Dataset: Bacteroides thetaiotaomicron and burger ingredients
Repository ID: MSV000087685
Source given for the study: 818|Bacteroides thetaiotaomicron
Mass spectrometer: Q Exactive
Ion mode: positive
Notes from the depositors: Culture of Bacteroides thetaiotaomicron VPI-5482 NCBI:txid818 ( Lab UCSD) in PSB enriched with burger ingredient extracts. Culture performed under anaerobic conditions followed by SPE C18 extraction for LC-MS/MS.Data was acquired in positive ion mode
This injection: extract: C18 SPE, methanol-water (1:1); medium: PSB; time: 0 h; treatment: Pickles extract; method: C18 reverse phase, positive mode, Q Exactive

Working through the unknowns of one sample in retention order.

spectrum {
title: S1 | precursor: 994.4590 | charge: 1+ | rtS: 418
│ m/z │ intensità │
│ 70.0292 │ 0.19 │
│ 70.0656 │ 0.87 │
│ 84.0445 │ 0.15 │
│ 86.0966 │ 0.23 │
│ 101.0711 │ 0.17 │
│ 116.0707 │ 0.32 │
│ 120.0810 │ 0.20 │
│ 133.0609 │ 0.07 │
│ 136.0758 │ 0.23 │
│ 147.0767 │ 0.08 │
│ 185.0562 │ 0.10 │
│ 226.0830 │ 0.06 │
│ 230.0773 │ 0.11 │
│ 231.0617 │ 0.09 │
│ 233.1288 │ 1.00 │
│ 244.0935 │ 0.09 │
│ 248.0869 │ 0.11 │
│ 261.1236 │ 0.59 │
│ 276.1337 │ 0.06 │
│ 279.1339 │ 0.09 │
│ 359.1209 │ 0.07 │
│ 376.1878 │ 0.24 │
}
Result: Small ions: 147.0767 C5H11N2O3+, 136.0758 C8H10NO+, 120.0810 C8H10N+, 116.0707 C5H10NO2+, 101.0711 C4H9N2O+, 86.0966 C5H12N+, 84.0445 C4H6NO+, 70.0656 C4H8N+, 70.0292 C3H4NO+. Commonly read as 136.0758 (tyrosine immonium), 120.0810 (phenylalanine immonium), 84.0445 (glutamate or glutamine fragment), though other structures fit. No confident formula. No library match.

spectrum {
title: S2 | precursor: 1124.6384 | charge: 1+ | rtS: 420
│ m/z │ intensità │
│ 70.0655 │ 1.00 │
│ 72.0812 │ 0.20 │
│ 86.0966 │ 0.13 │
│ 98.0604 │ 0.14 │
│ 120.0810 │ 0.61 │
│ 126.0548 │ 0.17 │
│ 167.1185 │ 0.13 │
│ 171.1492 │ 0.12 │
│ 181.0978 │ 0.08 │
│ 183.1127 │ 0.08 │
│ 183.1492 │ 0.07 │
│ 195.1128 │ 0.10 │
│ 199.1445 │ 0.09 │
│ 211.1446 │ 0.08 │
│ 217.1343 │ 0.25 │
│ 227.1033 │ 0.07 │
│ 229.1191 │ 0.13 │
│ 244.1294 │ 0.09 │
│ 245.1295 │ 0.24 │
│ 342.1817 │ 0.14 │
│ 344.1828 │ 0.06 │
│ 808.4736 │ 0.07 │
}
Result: Small ions: 171.1492 C9H19N2O+, 167.1185 C9H15N2O+, 126.0548 C6H8NO2+, 120.0810 C8H10N+, 98.0604 C5H8NO+, 86.0966 C5H12N+, 72.0812 C4H10N+, 70.0655 C4H8N+. Commonly read as 120.0810 (phenylalanine immonium), 70.0655 (proline immonium), though other structures fit. No confident formula. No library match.

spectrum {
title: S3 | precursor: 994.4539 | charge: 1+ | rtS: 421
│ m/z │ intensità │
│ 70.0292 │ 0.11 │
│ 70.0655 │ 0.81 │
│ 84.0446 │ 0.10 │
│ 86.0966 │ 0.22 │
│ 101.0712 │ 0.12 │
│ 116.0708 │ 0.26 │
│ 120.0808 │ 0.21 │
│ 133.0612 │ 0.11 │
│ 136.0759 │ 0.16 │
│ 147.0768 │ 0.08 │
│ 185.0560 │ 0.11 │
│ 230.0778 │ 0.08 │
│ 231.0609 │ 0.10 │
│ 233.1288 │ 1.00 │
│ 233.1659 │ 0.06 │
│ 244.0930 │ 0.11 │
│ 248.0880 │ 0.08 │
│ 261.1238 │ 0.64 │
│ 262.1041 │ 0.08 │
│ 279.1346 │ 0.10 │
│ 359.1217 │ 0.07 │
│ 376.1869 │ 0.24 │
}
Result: Small ions: 147.0768 C5H11N2O3+, 136.0759 C8H10NO+, 120.0808 C8H10N+, 116.0708 C5H10NO2+, 101.0712 C4H9N2O+, 86.0966 C5H12N+, 84.0446 C4H6NO+, 70.0655 C4H8N+, 70.0292 C3H4NO+. Commonly read as 136.0759 (tyrosine immonium), 120.0808 (phenylalanine immonium), 86.0966 (leucine or isoleucine immonium), though other structures fit. No confident formula. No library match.

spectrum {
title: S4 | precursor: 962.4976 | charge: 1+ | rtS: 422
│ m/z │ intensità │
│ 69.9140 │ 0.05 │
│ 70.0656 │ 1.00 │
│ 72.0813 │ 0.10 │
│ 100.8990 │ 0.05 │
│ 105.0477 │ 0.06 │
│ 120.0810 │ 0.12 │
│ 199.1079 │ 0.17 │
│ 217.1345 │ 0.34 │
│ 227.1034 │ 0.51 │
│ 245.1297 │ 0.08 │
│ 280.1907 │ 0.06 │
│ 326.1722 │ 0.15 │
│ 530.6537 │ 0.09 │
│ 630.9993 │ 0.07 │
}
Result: Likely formula C48H67N9O12 ([M+H]+, ion C48H68N9O12+). Confidence 0.89.
Assigned peaks: 280.1907 C16H26NO3+; 245.1297 C14H17N2O2+; 217.1345 C13H17N2O+; 199.1079 C9H15N2O3+; 120.0810 C8H10N+; 72.0813 C4H10N+; 70.0656 C4H8N+
Possible structures for C48H67N9O12 [M+H]+ (probability): 0.10 CC(NC(=O)C(N)C(C)C)C(=O)N1CCCC1C(=O)NC(Cc1ccccc1)C(=O)N1CCCC1C(=O)NC(CCC(=O)O)C(=O)NC(C(=O)NC(Cc1ccccc1)C(=O)NCC(=O)O)C(C)C (in silico); 0.90 none of these

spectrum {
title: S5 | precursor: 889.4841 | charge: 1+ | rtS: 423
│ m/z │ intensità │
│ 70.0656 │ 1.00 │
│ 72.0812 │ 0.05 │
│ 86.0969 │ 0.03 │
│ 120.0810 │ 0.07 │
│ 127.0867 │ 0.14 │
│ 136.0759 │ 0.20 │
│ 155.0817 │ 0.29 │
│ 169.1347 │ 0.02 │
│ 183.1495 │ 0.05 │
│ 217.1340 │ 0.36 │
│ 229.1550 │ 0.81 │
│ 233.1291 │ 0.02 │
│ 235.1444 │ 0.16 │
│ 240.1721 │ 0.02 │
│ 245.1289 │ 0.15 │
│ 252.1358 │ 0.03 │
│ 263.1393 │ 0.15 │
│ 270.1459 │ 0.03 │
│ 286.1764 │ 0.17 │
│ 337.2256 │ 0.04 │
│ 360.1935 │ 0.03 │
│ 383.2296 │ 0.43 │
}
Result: [M+H]+ of C46H64N8O10; a weak lead is CCC(C)C(NC(=O)C1CCCN1C(=O)CNC(=O)C1CCCN1C(=O)C(Cc1ccccc1)NC(=O)C1CCCN1C(=O)C(Cc1ccc(O)cc1)NC(=O)C(N)C(C)C)C(=O)O or something close to it. Class: Carboxylic acids and derivatives. Confidence 0.52.
Assigned peaks: 286.1764 C13H24N3O4+; 263.1393 C14H19N2O3+; 245.1289 C14H17N2O2+; 235.1444 C13H19N2O2+; 229.1550 C11H21N2O3+; 217.1340 C13H17N2O+; 183.1495 C10H19N2O+; 155.0817 C7H11N2O2+; 136.0759 C8H10NO+; 127.0867 C6H11N2O+; 120.0810 C8H10N+; 72.0812 C4H10N+; 70.0656 C4H8N+
Possible structures for C46H64N8O10 [M+H]+ (probability): 0.23 CCC(C)C(NC(=O)C1CCCN1C(=O)CNC(=O)C1CCCN1C(=O)C(Cc1ccccc1)NC(=O)C1CCCN1C(=O)C(Cc1ccc(O)cc1)NC(=O)C(N)C(C)C)C(=O)O; 0.03 CCC(C)C(NC(=O)C1CCCN1C(=O)CNC(=O)C1CCCN1C(=O)C(Cc1ccccc1)NC(=O)C1CCCN1C(=O)C(NC(=O)C(N)Cc1ccc(O)cc1)C(C)C)C(=O)O (in silico); 0.74 none of these

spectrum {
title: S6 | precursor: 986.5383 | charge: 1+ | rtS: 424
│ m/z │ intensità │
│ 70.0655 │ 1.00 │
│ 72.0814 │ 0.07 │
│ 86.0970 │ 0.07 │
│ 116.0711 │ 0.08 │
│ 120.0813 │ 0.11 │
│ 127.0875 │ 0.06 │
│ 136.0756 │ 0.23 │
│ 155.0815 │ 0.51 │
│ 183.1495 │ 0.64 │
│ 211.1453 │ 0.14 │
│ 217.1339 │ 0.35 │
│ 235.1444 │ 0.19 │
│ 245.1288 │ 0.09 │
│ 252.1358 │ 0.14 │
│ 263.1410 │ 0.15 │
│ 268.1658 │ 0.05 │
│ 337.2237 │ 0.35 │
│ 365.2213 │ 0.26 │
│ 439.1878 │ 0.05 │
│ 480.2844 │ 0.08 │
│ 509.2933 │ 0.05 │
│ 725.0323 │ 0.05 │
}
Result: [M+H]+ of C51H71N9O11; a weak lead is CCC(C)C(NC(=O)C1CCCN1C(=O)CNC(=O)C1CCCN1C(=O)C(Cc1ccccc1)NC(=O)C1CCCN1C(=O)C(Cc1ccc(O)cc1)NC(=O)C(N)C(C)C)C(=O)N1CCCC1C(=O)O or something close to it. Confidence 0.52.
Assigned peaks: 480.2844 C24H34N9O2+; 268.1658 C13H22N3O3+; 252.1358 C14H20O4+•; 245.1288 C14H17N2O2+; 235.1444 C13H19N2O2+; 217.1339 C13H17N2O+; 211.1453 C11H19N2O2+; 183.1495 C10H19N2O+; 155.0815 C7H11N2O2+; 136.0756 C8H10NO+; 127.0875 C6H11N2O+; 120.0813 C8H10N+; 116.0711 C5H10NO2+; 86.0970 C5H12N+; 72.0814 C4H10N+; 70.0655 C4H8N+
Possible structures for C51H71N9O11 [M+H]+ (probability): 0.35 CCC(C)C(NC(=O)C1CCCN1C(=O)CNC(=O)C1CCCN1C(=O)C(Cc1ccccc1)NC(=O)C1CCCN1C(=O)C(Cc1ccc(O)cc1)NC(=O)C(N)C(C)C)C(=O)N1CCCC1C(=O)O; 0.65 none of these

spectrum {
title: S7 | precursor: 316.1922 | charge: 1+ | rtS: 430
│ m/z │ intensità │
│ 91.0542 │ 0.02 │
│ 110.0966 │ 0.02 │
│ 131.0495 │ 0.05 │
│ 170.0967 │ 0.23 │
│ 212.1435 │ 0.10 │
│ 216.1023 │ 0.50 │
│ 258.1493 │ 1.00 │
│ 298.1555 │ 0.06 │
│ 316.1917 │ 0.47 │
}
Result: Ion formula probably C19H26NO3+. Confidence 0.65.
Assigned peaks: 316.1917 C19H26NO3+ (precursor); 258.1493 C16H20NO2+ loss of C3H6O; 216.1023 C13H14NO2+; 212.1435 C15H18N+; 170.0967 C12H12N+; 131.0495 C9H7O+

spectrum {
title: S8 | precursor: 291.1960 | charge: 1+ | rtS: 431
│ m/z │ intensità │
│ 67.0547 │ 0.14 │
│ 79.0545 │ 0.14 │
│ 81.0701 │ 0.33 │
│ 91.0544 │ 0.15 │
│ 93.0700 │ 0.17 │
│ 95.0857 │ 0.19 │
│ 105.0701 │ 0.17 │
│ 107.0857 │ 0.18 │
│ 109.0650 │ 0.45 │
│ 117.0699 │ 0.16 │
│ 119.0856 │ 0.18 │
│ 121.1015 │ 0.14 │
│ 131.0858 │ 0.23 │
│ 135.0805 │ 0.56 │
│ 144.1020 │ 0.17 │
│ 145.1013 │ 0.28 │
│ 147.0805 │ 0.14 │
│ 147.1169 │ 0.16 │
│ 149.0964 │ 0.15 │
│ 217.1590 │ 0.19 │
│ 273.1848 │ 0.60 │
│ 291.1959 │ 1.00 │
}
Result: Neutral losses: H2O to 273.1848. Small ions: 149.0964 C10H13O+, 147.1169 C11H15+, 145.1013 C11H13+, 135.0805 C9H11O+, 131.0858 C10H11+, 121.1015 C9H13+, 119.0856 C9H11+, 117.0699 C9H9+, 109.0650 C7H9O+, 107.0857 C8H11+, 105.0701 C8H9+, 95.0857 C7H11+, 93.0700 C7H9+, 91.0544 C7H7+, 81.0701 C6H9+, 79.0545 C6H7+, 67.0547 C5H7+. Commonly read as 91.0544 (benzyl or tropylium), though other structures fit. No confident formula. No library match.

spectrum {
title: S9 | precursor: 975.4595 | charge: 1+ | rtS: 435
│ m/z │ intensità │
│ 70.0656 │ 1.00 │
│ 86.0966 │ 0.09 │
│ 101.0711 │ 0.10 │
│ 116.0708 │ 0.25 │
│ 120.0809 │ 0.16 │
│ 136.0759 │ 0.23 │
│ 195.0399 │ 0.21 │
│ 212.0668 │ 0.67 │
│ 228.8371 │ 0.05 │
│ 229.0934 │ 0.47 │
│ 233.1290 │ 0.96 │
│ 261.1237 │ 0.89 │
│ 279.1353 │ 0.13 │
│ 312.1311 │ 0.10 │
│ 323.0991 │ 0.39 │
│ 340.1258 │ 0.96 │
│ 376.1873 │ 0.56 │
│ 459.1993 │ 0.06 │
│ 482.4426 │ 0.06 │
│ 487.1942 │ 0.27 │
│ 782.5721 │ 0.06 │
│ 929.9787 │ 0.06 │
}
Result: Likely formula C47H62N10O13 ([M+H]+, ion C47H63N10O13+). Class: Polypeptides. Confidence 0.86.
Assigned peaks: 340.1258 C13H18N5O6+; 323.0991 C13H15N4O6+; 261.1237 C14H17N2O3+; 233.1290 C13H17N2O2+; 229.0934 C8H13N4O4+; 212.0668 C8H10N3O4+; 195.0399 C8H7N2O4+; 136.0759 C8H10NO+; 120.0809 C8H10N+; 116.0708 C5H10NO2+; 101.0711 C4H9N2O+; 86.0966 C5H12N+; 70.0656 C4H8N+

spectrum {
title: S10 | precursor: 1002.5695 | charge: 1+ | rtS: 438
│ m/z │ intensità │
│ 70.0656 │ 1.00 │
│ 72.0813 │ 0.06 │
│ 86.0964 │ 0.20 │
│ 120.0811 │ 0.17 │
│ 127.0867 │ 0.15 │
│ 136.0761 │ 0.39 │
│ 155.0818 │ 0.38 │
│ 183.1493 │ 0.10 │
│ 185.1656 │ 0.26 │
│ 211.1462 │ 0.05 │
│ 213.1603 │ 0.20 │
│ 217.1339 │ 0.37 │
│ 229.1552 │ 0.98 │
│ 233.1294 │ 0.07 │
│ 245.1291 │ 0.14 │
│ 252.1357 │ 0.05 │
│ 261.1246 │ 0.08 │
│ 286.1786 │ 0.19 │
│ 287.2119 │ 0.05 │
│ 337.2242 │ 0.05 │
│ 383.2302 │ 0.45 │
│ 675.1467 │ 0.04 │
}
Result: Likely formula C52H75N9O11 ([M+H]+, ion C52H76N9O11+). Confidence 0.78.
Assigned peaks: 337.2242 C17H29N4O3+; 287.2119 C18H27N2O+; 286.1786 C14H20N7+; 261.1246 C14H17N2O3+; 245.1291 C14H17N2O2+; 233.1294 C13H17N2O2+; 229.1552 C11H21N2O3+; 217.1339 C13H17N2O+; 213.1603 C11H21N2O2+; 185.1656 C10H21N2O+; 183.1493 C10H19N2O+; 155.0818 C7H11N2O2+; 136.0761 C8H10NO+; 127.0867 C6H11N2O+; 120.0811 C8H10N+; 86.0964 C5H12N+; 72.0813 C4H10N+; 70.0656 C4H8N+

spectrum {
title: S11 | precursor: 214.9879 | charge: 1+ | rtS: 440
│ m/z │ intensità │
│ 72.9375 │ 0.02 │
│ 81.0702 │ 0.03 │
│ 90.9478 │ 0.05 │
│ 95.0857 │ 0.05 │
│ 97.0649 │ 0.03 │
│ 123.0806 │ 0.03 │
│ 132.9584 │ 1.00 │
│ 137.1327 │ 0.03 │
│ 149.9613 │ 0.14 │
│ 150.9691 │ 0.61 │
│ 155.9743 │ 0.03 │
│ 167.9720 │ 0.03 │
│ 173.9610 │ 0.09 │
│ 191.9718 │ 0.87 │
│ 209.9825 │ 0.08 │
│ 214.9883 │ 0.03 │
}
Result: Reads as inorganic or metal-containing ion. Confidence 0.80.

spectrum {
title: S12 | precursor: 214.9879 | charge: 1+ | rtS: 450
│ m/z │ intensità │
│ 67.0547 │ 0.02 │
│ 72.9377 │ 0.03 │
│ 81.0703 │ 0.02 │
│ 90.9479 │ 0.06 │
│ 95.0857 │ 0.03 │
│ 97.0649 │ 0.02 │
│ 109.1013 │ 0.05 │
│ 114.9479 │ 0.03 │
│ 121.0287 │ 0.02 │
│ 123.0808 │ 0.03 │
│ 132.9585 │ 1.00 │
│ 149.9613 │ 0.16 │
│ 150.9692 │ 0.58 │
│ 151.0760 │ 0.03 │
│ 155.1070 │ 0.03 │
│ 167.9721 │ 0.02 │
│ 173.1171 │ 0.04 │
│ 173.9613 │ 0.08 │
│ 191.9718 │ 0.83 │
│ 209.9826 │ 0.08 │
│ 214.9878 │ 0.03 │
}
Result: Reads as inorganic or metal-containing ion. Confidence 0.80.

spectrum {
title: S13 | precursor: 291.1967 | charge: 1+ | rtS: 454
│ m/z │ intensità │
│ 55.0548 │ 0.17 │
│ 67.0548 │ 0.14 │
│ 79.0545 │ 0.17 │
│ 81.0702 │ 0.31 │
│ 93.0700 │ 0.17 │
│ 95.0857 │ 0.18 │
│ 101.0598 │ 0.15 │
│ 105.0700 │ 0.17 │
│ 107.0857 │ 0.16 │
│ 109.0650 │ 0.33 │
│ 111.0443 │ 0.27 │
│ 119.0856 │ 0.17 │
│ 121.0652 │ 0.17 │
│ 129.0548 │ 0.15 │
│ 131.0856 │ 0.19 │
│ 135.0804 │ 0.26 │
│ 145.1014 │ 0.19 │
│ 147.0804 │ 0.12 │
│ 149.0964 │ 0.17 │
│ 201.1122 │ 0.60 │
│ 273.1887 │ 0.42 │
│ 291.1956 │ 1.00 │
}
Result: Ion formula probably C18H27O3+. Confidence 0.80.
Assigned peaks: 291.1956 C18H27O3+ (precursor); 149.0964 C10H13O+; 147.0804 C10H11O+; 145.1014 C11H13+; 135.0804 C9H11O+; 131.0856 C10H11+; 129.0548 C6H9O3+; 121.0652 C8H9O+; 119.0856 C9H11+; 111.0443 C6H7O2+; 109.0650 C7H9O+; 107.0857 C8H11+; 105.0700 C8H9+; 101.0598 C5H9O2+; 95.0857 C7H11+; 93.0700 C7H9+; 81.0702 C6H9+; 79.0545 C6H7+; 67.0548 C5H7+; 55.0548 C4H7+

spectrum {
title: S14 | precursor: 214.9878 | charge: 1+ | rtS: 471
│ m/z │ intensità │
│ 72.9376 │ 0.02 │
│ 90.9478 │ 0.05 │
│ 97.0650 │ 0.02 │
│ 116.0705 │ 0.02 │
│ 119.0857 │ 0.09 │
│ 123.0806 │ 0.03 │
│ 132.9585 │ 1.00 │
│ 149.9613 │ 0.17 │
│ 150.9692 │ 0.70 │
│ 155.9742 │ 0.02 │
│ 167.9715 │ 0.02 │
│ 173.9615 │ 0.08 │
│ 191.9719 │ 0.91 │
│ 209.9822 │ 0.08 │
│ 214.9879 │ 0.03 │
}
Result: Reads as inorganic or metal-containing ion. Confidence 0.80.

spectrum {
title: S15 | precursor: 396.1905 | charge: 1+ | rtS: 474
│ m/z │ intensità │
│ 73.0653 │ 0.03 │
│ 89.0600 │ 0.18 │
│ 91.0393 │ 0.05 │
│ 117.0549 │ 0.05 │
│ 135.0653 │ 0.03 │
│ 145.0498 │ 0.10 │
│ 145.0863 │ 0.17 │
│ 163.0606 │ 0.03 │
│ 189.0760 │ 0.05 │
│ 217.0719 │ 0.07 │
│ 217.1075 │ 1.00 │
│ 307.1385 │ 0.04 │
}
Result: Small ions: 145.0863 C7H13O3+, 145.0498 C6H9O4+, 117.0549 C5H9O3+, 89.0600 C4H9O2+. Commonly read as 89.0600 (polyethylene glycol unit), though other structures fit. No confident formula. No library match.

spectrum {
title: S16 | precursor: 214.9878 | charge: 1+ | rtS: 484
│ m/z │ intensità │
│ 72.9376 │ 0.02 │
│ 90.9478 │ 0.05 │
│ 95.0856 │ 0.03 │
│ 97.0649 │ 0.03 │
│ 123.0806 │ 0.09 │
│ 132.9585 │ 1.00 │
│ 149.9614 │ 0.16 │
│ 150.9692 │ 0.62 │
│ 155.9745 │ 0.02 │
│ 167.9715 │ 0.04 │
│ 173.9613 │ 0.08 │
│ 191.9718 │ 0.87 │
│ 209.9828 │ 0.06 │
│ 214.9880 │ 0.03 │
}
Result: Reads as inorganic or metal-containing ion. Confidence 0.80.

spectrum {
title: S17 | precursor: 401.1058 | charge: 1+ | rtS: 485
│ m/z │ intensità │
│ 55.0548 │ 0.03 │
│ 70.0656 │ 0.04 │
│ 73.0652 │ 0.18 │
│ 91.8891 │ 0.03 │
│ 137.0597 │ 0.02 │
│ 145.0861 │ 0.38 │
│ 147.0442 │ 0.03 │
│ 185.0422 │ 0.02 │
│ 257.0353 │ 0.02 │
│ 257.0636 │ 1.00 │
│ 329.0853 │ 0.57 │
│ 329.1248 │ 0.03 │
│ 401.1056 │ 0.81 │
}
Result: Tentatively CC(O)C(=O)OC(C)C(=O)OC(C)C(=O)OC(C)C(=O)OC(C)C(=O)O (C15H22O11, [M+Na]+). This ion alone may not settle the call. Confidence 0.57.
Assigned peaks: 401.1056 C15H22NaO11+ (precursor); 329.0853 C12H18NaO9+ loss of C3H4O2; 257.0636 C9H14NaO7+; 145.0861 C7H13O3+; 73.0652 C4H9O+

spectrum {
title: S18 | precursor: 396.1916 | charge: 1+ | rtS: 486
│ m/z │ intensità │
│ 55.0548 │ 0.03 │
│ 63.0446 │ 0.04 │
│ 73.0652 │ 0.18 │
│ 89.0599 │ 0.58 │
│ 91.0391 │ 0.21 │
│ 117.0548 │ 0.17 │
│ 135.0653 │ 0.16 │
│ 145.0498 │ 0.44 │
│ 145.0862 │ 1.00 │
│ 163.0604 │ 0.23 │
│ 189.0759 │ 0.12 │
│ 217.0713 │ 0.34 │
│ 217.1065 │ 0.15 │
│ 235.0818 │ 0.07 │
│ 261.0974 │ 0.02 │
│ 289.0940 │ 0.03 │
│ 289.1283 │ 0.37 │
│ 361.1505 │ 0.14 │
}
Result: Small ions: 163.0604 C6H11O5+, 145.0862 C7H13O3+, 145.0498 C6H9O4+, 135.0653 C5H11O4+, 117.0548 C5H9O3+, 91.0391 C3H7O3+, 89.0599 C4H9O2+, 73.0652 C4H9O+. Commonly read as 163.0604 (hexose oxonium), 89.0599 (polyethylene glycol unit), though other structures fit. No confident formula. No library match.

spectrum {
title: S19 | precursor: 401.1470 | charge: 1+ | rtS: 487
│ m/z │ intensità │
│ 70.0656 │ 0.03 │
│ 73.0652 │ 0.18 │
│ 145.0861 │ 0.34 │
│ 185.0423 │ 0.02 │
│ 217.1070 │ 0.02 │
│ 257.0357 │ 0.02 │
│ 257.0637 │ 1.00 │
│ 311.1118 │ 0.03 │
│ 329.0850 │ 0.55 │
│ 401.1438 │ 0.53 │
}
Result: Small ions: 145.0861 C7H13O3+, 73.0652 C4H9O+. No confident formula. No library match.

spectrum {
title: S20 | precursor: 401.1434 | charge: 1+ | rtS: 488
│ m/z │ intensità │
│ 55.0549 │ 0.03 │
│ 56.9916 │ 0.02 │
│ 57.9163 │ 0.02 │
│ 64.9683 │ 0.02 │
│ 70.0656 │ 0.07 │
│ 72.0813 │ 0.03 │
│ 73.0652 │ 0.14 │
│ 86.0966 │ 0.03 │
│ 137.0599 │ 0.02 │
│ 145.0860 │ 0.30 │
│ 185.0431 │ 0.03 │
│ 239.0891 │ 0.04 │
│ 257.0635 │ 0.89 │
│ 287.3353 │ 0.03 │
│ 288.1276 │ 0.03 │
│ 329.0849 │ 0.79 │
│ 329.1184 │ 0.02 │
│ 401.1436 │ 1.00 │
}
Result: Ion formula probably C16H26NaO10+. This ion alone may not settle the call. Confidence 0.66.
Assigned peaks: 401.1436 C16H26NaO10+ (precursor); 329.0849 C12H18NaO9+ loss of C4H8O; 257.0635 C9H14NaO7+; 239.0891 C10H16NaO5+; 145.0860 C7H13O3+; 73.0652 C4H9O+

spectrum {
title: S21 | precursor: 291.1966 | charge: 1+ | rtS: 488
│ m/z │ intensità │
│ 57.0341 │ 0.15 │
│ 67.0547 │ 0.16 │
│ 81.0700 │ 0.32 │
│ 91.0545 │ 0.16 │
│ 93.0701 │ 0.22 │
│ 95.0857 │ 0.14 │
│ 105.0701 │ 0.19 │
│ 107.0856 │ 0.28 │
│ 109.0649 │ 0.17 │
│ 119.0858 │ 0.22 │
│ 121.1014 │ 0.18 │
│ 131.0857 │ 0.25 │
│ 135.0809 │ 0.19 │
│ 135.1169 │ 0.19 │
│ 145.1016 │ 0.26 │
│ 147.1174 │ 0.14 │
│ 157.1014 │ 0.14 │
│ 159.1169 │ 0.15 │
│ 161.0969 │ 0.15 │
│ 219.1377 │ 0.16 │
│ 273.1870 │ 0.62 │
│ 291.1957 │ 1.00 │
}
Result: The ion is C18H27O3+. Confidence 1.00.
Assigned peaks: 291.1957 C18H27O3+ (precursor); 219.1377 C14H19O2+ loss of C4H8O; 161.0969 C11H13O+; 159.1169 C12H15+; 157.1014 C12H13+; 147.1174 C11H15+; 145.1016 C11H13+; 135.1169 C10H15+; 135.0809 C9H11O+; 131.0857 C10H11+; 121.1014 C9H13+; 119.0858 C9H11+; 109.0649 C7H9O+; 107.0856 C8H11+; 105.0701 C8H9+; 95.0857 C7H11+; 93.0701 C7H9+; 91.0545 C7H7+; 81.0700 C6H9+; 67.0547 C5H7+; 57.0341 C3H5O+

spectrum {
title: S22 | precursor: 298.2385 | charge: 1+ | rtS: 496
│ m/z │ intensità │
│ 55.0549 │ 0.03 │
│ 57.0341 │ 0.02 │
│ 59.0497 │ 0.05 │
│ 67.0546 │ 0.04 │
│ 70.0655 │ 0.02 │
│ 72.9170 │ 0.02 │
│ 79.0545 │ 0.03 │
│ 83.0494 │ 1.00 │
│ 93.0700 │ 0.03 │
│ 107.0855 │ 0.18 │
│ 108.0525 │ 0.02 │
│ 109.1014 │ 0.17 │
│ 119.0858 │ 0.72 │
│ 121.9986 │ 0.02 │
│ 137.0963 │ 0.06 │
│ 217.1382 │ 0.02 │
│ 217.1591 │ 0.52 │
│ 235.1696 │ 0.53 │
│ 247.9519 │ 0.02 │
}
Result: Likely formula C17H28O3 ([M+NH4]+, ion C17H32NO3+). Confidence 0.72.
Assigned peaks: 235.1696 C15H23O2+ loss of C2H9NO; 217.1591 C15H21O+ loss of C2H11NO2; 137.0963 C9H13O+; 119.0858 C9H11+; 109.1014 C8H13+; 107.0855 C8H11+; 83.0494 C5H7O+; 59.0497 C3H7O+
